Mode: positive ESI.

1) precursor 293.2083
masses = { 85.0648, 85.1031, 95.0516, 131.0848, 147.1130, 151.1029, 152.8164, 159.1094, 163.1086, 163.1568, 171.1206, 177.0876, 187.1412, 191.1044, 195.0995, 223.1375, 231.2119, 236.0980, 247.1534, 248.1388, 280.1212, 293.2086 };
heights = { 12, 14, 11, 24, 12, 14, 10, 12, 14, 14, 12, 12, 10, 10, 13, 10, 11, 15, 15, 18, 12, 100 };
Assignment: Tentative composition C18H29O3+. A better scan would help confirm this. Elutes at 5.8 min.

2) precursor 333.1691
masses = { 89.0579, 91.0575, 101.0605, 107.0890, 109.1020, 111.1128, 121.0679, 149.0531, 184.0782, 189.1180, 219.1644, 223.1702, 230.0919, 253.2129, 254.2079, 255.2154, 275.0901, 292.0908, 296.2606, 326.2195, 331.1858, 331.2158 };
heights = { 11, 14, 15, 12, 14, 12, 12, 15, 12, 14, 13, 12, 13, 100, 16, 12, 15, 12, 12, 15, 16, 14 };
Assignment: Mass differences fit SO3 to 253.2129. Low-mass fragments fit 101.0605 C5H9O2+. Formula: undetermined. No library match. Elutes at 5.8 min.

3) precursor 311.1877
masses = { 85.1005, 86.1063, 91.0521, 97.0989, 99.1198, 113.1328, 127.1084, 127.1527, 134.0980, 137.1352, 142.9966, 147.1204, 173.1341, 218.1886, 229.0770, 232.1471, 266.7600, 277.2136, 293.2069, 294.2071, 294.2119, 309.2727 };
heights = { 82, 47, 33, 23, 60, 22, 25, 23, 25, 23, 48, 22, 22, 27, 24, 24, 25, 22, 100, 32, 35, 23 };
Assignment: Low-mass fragments fit 113.1328 C8H17+, 85.1005 C6H13+. Formula: undetermined. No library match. Elutes at 5.8 min.

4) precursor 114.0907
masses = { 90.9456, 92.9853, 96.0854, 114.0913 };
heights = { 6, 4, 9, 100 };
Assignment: Tentative composition C6H12NO+. Elutes at 5.9 min.

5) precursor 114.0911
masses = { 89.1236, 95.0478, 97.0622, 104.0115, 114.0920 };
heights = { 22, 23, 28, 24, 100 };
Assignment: Ion formula C6H12NO+; adduct and structure open. Elutes at 5.9 min.

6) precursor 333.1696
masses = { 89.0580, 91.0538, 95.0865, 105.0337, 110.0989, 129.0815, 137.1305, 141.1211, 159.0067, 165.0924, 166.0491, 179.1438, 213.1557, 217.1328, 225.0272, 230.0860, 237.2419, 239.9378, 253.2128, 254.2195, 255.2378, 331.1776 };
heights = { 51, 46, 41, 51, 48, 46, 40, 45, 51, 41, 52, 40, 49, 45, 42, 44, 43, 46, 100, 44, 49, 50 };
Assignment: Tentatively C12-ae1s (tentative), CCCCCCCCCCCCOCCOS(=O)(=O)O or a related isomer (C14H30O5S, [M+Na]+). Some main peaks are unassigned, so the spectrum may be mixed. Elutes at 5.9 min.

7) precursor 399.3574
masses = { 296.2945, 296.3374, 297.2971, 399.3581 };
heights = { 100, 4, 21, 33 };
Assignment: Ion C23H47N2O3+, likely [M+H]+ of C23H46N2O3; structure open. A better scan would help confirm this. Confidence 0.78. Elutes at 6.0 min.
Peak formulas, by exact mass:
  m/z 296.2945 C19H38NO+
  m/z 399.3581 C23H47N2O3+ precursor
Possible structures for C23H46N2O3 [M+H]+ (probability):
  27% pendecamaine, CCCCCCCCCCCCCCCC(=O)NCCC[N+](C)(C)CC(=O)[O-]
  73% none of these

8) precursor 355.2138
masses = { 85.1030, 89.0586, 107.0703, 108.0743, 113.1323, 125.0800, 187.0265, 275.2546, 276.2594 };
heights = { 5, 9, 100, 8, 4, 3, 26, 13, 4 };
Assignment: Low-mass fragments fit 107.0703 C4H11O3+, 89.0586 C4H9O2+. Formula: undetermined. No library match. Elutes at 6.0 min.

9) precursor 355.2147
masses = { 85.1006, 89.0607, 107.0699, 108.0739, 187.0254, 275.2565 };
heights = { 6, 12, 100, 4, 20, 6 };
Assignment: Low-mass fragments fit 107.0699 C4H11O3+, 85.1006 C6H13+. Formula: undetermined. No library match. Elutes at 6.1 min.

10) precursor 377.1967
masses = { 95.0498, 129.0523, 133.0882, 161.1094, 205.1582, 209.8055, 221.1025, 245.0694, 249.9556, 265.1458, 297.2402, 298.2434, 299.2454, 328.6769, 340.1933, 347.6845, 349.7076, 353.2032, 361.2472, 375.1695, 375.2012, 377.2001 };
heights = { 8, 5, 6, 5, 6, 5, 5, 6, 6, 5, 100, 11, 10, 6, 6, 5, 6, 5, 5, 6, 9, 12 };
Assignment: Tentative composition C16H34NaO6S+. Confidence 0.57. Elutes at 6.1 min.
Peak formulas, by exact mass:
  m/z 95.0498 C6H7O+
  m/z 129.0523 C4H10NaO3+
  m/z 205.1582 C14H21O+
  m/z 221.1025 C9H17O6+
  m/z 265.1458 C12H25O4S+
  m/z 297.2402 C16H34NaO3+
  m/z 377.2001 C16H34NaO6S+ precursor
Possible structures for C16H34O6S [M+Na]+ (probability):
  38% 2-(2-dodecoxyethoxy)ethyl hydrogen sulfate, CCCCCCCCCCCCOCCOCCOS(=O)(=O)O
  62% none of these

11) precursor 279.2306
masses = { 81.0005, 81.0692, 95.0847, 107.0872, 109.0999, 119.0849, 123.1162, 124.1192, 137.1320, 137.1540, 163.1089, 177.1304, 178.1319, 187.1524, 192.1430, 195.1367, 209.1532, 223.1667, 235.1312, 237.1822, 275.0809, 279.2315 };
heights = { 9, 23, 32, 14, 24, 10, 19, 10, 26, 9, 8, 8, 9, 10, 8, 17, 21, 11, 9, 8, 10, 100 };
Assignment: Ion formula C18H31O2+; adduct and structure open. Elutes at 6.1 min.

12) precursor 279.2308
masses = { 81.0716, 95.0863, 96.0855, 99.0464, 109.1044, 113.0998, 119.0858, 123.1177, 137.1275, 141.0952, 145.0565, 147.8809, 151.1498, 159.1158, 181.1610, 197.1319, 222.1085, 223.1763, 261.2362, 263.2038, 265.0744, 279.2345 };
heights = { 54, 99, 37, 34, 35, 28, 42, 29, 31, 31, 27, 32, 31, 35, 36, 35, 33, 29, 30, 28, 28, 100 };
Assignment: Low-mass fragments fit 119.0858 C9H11+, 95.0863 C7H11+. Formula: undetermined. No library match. Elutes at 6.1 min.

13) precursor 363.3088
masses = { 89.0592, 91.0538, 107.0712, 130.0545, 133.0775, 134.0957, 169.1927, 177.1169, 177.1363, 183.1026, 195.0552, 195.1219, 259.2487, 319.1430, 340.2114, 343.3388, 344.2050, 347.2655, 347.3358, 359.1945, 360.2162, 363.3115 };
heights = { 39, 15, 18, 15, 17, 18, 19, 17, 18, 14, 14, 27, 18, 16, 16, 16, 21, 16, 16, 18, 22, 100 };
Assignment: Tentative composition C20H43O5+. A better scan would help confirm this. Some main peaks are unassigned, so the spectrum may be mixed. Elutes at 6.1 min.

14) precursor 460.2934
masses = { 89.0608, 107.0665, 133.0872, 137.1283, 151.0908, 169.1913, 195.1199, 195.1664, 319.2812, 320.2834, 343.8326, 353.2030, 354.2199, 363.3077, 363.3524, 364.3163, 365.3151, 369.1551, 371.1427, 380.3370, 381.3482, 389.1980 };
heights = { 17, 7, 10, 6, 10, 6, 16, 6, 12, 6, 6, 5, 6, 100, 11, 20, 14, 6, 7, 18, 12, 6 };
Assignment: Tentatively CCCCCCCCCCCCOCCOCCOCCOCCOS(=O)(=O)O or a related isomer (C20H42O8S, [M+NH4]+). Class: Organic sulfuric acids and derivatives. A better scan would help confirm this. Confidence 0.57. Elutes at 6.2 min.
Peak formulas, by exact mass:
  m/z 195.1199 C12H19S+
  m/z 319.2812 C18H39O4+
  m/z 363.3077 C20H43O5+
Possible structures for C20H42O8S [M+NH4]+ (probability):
  57% CCCCCCCCCCCCOCCOCCOCCOCCOS(=O)(=O)O
  43% none of these

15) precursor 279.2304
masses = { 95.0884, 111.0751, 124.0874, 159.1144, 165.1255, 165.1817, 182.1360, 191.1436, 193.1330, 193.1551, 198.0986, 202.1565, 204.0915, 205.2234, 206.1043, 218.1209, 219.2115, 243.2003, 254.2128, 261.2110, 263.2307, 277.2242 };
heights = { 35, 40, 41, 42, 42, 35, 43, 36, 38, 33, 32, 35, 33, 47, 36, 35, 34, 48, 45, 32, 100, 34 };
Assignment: Tentative composition C18H31O2+. Some main peaks are unassigned, so the spectrum may be mixed. Elutes at 6.2 min.

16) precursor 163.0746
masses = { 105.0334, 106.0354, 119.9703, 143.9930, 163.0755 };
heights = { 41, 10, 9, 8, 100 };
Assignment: Ion C10H11O2+, likely [M+H]+ of C10H10O2; structure open. Confidence 0.89. Elutes at 6.3 min.
Peak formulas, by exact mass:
  m/z 105.0334 C7H5O+
  m/z 163.0755 C10H11O2+ precursor
Possible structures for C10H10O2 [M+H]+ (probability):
  25% Benzoylacetone, CC(=O)CC(=O)c1ccccc1
  13% Allyl benzoate, C=CCOC(=O)c1ccccc1
  9% 1-(7-methoxycyclohepta-1,3,4,6-tetraen-1-yl)ethanone, COC1=CC=C=CC=C1C(C)=O
  53% none of these

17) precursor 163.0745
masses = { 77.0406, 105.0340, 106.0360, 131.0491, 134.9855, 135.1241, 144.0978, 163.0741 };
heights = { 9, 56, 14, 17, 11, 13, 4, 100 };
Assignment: Ion formula C10H11O2+; adduct and structure open. A better scan would help confirm this. Confidence 0.94. Elutes at 6.3 min.
Peak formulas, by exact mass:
  m/z 105.0340 C7H5O+
  m/z 131.0491 C9H7O+
  m/z 163.0741 C10H11O2+ precursor
Possible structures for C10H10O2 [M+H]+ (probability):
  23% Benzoylacetone, CC(=O)CC(=O)c1ccccc1
  12% Allyl benzoate, C=CCOC(=O)c1ccccc1
  65% none of these

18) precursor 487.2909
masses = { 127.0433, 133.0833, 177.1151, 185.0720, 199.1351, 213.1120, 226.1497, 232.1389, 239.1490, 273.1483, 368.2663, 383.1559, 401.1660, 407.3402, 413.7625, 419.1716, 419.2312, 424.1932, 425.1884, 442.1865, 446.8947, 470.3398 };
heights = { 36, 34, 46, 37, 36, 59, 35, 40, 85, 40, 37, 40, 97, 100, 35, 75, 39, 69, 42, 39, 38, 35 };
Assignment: Tentative composition C22H47O9S+. A better scan would help confirm this. Some main peaks are unassigned, so the spectrum may be mixed. Elutes at 6.3 min.

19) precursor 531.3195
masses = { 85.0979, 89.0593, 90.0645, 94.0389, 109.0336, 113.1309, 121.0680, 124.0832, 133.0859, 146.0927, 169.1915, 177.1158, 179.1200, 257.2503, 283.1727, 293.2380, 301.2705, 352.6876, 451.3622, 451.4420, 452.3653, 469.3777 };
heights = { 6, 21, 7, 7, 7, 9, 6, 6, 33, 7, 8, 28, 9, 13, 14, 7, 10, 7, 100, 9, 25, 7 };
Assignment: Tentatively CCCCCCCCCCCCOCCOCCOCCOCCOCCOCCOS(=O)(=O)O or a related isomer (C24H50O10S, [M+H]+). Confidence 0.51. Elutes at 6.4 min.
Peak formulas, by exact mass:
  m/z 89.0593 C4H9O2+
  m/z 121.0680 C5H13OS+
  m/z 133.0859 C6H13O3+
  m/z 451.3622 C24H51O7+
Possible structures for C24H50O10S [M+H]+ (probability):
  51% CCCCCCCCCCCCOCCOCCOCCOCCOCCOCCOS(=O)(=O)O
  49% none of these

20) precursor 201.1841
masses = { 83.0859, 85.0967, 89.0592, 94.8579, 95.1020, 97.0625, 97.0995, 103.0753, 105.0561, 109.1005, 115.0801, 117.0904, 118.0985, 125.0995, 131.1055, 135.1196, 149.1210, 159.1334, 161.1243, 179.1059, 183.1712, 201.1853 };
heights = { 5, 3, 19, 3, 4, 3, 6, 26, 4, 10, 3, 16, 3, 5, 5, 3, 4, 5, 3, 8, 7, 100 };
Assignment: Ion C12H25O2+, likely [M+H]+ of C12H24O2; structure open. Class: Fatty Acyls. Confidence 0.80. Elutes at 6.4 min.
Peak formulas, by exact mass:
  m/z 83.0859 C6H11+
  m/z 103.0753 C5H11O2+
  m/z 109.1005 C8H13+
  m/z 117.0904 C6H13O2+
  m/z 131.1055 C7H15O2+
  m/z 201.1853 C12H25O2+ precursor
Possible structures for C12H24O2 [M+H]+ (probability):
  29% Methyl undecanoate, CCCCCCCCCCC(=O)OC
  6% Decyl acetate, CCCCCCCCCCOC(C)=O
  65% none of these

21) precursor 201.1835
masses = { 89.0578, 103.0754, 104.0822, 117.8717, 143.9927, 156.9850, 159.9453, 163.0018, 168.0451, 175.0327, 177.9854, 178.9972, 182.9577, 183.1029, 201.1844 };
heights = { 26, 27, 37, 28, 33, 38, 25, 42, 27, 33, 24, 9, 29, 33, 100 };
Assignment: Ion formula C12H25O2+; adduct and structure open. A better scan would help confirm this. Some main peaks are unassigned, so the spectrum may be mixed. Elutes at 6.5 min.

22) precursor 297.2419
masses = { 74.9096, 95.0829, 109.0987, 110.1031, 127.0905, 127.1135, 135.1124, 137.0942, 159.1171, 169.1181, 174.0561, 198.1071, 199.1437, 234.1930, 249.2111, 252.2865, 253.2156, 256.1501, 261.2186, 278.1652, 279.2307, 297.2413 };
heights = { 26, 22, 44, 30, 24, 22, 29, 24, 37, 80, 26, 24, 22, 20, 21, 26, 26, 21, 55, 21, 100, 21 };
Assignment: Ion formula C18H33O3+; adduct and structure open. Some main peaks are unassigned, so the spectrum may be mixed. Elutes at 6.5 min.

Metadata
Species: Homo sapiens
Acquired on: maXis
Sample: extract: ethanol-water (1:1); method: C18 reverse phase, ESI positive, maXis Impact HD; clinical group: healthy; material: skin swab, middle finger
Study: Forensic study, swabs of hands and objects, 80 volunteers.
Keywords: Forensic, Objects, Human habitat, Hands, Skin, Swab
Repository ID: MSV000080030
